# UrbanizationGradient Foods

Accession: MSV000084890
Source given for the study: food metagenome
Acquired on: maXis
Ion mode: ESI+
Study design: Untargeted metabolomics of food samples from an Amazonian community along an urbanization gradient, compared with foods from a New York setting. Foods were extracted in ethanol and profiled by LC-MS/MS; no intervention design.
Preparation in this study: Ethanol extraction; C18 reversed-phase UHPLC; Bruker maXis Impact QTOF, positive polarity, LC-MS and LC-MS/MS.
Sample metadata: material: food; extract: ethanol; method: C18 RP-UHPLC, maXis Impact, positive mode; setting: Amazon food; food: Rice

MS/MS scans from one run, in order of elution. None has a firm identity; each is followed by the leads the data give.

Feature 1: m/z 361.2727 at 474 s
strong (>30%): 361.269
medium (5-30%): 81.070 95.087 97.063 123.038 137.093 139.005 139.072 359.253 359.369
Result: Ion formula probably C21H38NaO3+. A better scan would help confirm this.

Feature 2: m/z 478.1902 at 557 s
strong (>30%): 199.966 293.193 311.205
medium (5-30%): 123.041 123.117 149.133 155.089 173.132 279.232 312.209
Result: By mass alone: 173.132 C13H17+, 123.117 C9H15+.

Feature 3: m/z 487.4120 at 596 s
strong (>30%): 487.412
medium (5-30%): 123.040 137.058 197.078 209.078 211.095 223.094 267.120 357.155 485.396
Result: Unassigned.

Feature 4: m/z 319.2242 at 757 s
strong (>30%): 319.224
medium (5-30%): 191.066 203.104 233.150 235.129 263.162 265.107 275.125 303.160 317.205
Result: Ion formula probably C18H32NaO3+.

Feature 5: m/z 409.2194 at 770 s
strong (>30%): 123.041 179.066 179.104 [C9H16NaO2+] 193.083 209.079 221.114 [C11H18NaO3+] 223.093 [C10H16NaO4+] 237.109 407.243 409.220 [precursor]
Result: Ion formula probably C20H34NaO7+. The call may need more than this one scan. Confidence 0.73.
